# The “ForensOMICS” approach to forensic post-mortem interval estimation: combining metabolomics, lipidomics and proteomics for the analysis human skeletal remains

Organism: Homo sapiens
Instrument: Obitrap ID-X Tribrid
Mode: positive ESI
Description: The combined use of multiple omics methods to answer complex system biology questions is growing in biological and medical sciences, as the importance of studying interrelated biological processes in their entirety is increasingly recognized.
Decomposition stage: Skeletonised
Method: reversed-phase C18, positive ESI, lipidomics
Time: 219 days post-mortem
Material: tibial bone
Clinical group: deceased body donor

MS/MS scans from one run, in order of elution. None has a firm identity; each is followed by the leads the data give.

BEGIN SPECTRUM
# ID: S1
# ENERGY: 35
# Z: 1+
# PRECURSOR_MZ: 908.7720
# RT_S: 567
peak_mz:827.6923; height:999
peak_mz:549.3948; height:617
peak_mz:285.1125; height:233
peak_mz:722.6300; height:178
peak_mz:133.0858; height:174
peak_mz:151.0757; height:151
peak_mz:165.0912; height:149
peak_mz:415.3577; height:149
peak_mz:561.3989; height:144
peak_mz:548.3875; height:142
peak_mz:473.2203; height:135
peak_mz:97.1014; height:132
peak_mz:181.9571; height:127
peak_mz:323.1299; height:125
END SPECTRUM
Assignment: Tentative composition C58H102NO6+. Estimated probability 0.65.

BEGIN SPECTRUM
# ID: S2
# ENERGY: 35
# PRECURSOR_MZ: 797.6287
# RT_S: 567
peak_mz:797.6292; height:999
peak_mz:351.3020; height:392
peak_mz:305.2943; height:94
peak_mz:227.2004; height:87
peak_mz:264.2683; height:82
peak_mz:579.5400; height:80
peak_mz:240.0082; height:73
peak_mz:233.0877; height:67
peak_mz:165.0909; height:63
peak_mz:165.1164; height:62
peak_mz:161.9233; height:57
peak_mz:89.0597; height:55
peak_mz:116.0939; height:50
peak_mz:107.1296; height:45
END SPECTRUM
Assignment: Tentative composition C48H86NaO7+. This scan alone may not settle the call. The spectrum may be mixed.

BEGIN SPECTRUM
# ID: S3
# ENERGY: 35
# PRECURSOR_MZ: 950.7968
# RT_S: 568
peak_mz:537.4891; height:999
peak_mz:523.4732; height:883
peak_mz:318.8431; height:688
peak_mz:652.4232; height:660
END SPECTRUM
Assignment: A weak lead: PA O-54:5, C57H105O7P, [M+NH4]+. Estimated probability 0.64.

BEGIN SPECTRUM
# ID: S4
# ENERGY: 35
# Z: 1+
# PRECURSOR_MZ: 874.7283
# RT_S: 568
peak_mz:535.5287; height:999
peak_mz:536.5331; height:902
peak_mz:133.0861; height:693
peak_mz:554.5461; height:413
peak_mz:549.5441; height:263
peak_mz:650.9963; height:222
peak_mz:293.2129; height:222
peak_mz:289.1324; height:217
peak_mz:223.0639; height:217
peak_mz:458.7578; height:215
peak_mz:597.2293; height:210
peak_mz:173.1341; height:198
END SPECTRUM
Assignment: Tentative composition C50H101NO8P+. This scan alone may not settle the call.

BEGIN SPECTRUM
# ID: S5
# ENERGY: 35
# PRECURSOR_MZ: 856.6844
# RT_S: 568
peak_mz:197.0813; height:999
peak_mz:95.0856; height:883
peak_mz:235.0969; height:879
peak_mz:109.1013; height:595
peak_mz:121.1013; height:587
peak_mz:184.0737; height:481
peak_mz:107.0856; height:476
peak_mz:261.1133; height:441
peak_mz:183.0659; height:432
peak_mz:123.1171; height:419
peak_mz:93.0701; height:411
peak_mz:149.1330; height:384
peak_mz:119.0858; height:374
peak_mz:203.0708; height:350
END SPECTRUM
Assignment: Fragments with one fitting formula: 149.1330 C11H17+, 123.1171 C9H15+, 121.1013 C9H13+, 119.0858 C9H11+, 109.1013 C8H13+, 107.0856 C8H11+, 95.0856 C7H11+, 93.0701 C7H9+.

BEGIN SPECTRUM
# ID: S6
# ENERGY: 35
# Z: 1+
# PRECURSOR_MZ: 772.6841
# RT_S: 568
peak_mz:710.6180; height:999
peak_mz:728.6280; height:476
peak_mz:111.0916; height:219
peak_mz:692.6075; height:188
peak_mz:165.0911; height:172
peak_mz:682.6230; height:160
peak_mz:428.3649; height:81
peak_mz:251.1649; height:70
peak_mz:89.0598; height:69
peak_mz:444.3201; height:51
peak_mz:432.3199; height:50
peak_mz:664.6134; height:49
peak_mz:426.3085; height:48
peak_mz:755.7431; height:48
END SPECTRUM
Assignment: Ion formula C49H90NO5+; adduct and structure open. This scan alone may not settle the call.

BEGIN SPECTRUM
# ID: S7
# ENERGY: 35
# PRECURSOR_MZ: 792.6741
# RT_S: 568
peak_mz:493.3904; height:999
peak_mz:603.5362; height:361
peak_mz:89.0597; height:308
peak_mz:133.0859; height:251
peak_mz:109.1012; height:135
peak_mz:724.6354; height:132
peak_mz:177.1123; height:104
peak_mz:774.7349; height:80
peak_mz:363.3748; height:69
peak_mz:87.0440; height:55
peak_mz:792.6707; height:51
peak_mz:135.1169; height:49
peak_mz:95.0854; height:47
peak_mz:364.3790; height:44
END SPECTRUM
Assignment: Tentative composition C48H90NO7+. The spectrum may be mixed.

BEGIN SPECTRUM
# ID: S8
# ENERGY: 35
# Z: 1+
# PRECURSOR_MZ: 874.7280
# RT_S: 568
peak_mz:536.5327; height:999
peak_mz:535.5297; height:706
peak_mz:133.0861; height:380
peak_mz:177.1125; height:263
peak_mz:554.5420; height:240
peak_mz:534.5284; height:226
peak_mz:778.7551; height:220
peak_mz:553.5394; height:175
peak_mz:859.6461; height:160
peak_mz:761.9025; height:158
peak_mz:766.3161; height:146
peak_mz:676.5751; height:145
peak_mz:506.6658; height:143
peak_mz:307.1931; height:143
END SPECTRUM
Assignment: Tentative composition C50H101NO8P+. Estimated probability 0.56.

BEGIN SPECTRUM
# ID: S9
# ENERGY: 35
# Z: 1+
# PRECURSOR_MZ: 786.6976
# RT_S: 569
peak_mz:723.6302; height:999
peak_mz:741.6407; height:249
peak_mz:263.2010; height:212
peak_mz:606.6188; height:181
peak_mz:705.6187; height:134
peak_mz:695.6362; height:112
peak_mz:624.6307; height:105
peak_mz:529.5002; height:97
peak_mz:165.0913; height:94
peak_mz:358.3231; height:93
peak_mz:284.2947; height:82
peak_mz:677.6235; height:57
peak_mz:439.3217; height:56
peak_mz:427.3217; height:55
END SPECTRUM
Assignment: Mass differences fit C2H7N to 741.6407. Ion formula C50H92NO5+; adduct and structure open. This scan alone may not settle the call. Estimated probability 0.92.

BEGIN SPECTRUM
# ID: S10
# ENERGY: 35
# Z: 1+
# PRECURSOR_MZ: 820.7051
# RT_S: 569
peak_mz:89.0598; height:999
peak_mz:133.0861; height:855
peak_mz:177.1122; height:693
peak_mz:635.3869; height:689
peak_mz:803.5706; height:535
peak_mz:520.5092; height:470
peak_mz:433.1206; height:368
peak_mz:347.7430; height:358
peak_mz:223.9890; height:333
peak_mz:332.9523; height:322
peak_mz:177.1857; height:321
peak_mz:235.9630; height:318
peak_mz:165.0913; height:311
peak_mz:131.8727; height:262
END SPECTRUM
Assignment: Tentative composition C50H94NO7+. This scan alone may not settle the call.

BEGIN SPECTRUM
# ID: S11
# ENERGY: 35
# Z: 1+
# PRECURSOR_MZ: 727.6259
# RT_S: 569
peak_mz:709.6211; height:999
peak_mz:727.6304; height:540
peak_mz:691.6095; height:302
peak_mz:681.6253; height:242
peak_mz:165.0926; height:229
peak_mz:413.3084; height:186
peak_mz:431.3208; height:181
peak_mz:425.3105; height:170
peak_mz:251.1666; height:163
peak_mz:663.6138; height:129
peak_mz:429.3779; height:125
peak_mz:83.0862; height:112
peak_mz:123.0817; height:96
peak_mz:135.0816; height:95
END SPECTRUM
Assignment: Fragments with one fitting formula: 83.0862 C6H11+.

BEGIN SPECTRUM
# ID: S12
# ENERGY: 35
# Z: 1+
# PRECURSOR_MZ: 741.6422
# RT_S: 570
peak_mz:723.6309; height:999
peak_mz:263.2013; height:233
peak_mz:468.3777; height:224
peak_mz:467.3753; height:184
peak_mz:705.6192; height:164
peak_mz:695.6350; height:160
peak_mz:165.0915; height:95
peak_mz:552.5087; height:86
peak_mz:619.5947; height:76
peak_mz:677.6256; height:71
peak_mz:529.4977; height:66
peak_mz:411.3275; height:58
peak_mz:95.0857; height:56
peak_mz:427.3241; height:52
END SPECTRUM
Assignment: Mass differences fit H2O to 723.6309, 2 H2O to 705.6192, CH2O2 to 695.6350. Fragments with one fitting formula: 165.0915 C10H13O2+, 95.0857 C7H11+.

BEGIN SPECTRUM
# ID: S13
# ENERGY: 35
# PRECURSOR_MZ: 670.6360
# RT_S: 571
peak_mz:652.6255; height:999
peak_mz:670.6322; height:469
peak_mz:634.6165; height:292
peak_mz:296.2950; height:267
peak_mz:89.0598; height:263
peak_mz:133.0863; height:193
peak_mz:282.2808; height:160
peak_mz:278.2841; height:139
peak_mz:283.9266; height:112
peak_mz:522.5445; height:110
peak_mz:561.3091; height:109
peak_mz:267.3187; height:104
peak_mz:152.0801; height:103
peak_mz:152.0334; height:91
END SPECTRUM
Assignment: Mass differences fit H2O to 652.6255. Likely the lipid Cer 41:0;O4 (C41H83NO5, [M+H]+). Estimated probability 0.71.

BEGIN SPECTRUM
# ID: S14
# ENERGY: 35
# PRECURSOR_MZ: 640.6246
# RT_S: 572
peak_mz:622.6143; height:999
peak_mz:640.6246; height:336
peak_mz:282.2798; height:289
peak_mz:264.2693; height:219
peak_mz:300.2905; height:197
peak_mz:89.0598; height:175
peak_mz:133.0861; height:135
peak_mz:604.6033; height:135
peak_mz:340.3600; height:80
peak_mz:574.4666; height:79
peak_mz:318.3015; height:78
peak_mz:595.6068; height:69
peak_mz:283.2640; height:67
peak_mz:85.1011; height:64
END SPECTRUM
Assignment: Mass differences fit H2O to 622.6143, 2 H2O to 604.6033. A weak lead: Cer 40:0;O3, C40H81NO4, [M+H]+. Estimated probability 0.66.

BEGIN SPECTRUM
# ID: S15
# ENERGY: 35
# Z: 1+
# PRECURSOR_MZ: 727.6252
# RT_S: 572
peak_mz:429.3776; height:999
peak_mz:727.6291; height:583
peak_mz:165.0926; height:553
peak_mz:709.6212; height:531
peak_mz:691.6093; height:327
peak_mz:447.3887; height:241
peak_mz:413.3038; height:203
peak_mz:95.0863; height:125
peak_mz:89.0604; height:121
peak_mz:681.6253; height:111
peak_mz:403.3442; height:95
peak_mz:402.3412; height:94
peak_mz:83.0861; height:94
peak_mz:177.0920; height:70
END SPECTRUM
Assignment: Fragments with one fitting formula: 89.0604 C4H9O2+, 83.0861 C6H11+. The spectrum may be mixed.
